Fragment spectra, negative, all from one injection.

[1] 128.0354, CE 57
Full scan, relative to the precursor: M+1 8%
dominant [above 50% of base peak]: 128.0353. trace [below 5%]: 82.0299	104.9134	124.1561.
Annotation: Composition C5H6NO3-; not identified further. RT = 8.8 min

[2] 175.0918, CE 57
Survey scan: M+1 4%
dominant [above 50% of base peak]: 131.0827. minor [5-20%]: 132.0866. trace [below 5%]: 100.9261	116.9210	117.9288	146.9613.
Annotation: Likely Citrulline, NC(=O)NCCCC(N)C(=O)O (C6H13N3O3, [M-H]-). Class: Carboxylic acids and derivatives. What was isolated is the M+1 isotope of that ion. RT = 8.8 min

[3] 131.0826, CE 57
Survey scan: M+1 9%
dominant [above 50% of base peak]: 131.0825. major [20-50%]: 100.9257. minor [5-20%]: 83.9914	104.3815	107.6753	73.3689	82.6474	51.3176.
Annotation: Composition C5H11N2O2-; not identified further. This scan alone may not settle the call. RT = 8.9 min

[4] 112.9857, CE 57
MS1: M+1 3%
dominant [above 50% of base peak]: 68.9958 [CF3- (loss of CO2)]. trace [below 5%]: 112.9852 [C2F3O2- (precursor)]	57.5705.
Annotation: Tentatively Trifluoroacetic acid, O=C(O)C(F)(F)F (C2HF3O2, [M-H]-). Class: Carboxylic acids and derivatives. This scan alone may not settle the call. RT = 8.9 min.
Chance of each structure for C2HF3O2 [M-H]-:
- Trifluoroacetic acid, O=C(O)C(F)(F)F (0.52)
- 2,2-difluoro-2-hydroxyacetyl fluoride, O=C(F)C(O)(F)F (0.06)
- 3,3,4-trifluorodioxetane, FC1OOC1(F)F (0.03)
- other (0.39)

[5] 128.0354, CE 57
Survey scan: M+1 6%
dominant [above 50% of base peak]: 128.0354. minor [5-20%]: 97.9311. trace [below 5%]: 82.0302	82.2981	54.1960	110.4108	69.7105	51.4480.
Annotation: Composition C5H6NO3-; not identified further. This scan alone may not settle the call. RT = 8.9 min

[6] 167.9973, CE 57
dominant [above 50% of base peak]: 80.9653 [HO3S- (loss of C3H5NO2)]	167.9975 [C3H6NO5S- (precursor)]. major [20-50%]: 71.0139 [C3H3O2- (loss of H3NO3S)]	150.9704 [C3H3O5S- (loss of NH3)]. minor [5-20%]: 108.1266	103.8754.
Annotation: Likely cysteic acid, NC(CS(=O)(=O)O)C(=O)O (C3H7NO5S, [M-H]-). Class: Carboxylic acids and derivatives. RT = 9.0 min.
Chance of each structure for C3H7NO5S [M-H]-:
- cysteic acid, NC(CS(=O)(=O)O)C(=O)O (0.79)
- other (0.21)

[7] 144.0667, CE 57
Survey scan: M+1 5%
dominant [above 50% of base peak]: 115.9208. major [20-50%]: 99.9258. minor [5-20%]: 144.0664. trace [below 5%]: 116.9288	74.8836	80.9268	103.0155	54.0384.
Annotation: Best ion formula, uncertain: C6H10NO3-. This scan alone may not settle the call. Much of the strong signal is not assigned to this ion. RT = 9.0 min

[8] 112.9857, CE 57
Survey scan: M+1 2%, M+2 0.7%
dominant [above 50% of base peak]: 68.9958 [CF3- (loss of CO2)]. trace [below 5%]: 112.9855 [C2F3O2- (precursor)].
Annotation: Tentatively Trifluoroacetic acid, O=C(O)C(F)(F)F (C2HF3O2, [M-H]-). This scan alone may not settle the call. RT = 9.0 min.
Chance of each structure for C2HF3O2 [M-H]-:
- Trifluoroacetic acid, O=C(O)C(F)(F)F (0.59)
- 2,2-difluoro-2-hydroxyacetyl fluoride, O=C(F)C(O)(F)F (0.06)
- 3,3,4-trifluorodioxetane, FC1OOC1(F)F (0.04)
- other (0.31)

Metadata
Organism listed for the study: Eggerthella lenta
Acquired on: Thermo Q Exactive HF hybrid Orbitrap
Sample metadata: chromatography: HILIC; ACQUITY UPLC BEH Amide (150 x 2.1mm,1.7um); strain: 2243; arg group: HR; material: Bacterial culture supernatant; time: 56
Data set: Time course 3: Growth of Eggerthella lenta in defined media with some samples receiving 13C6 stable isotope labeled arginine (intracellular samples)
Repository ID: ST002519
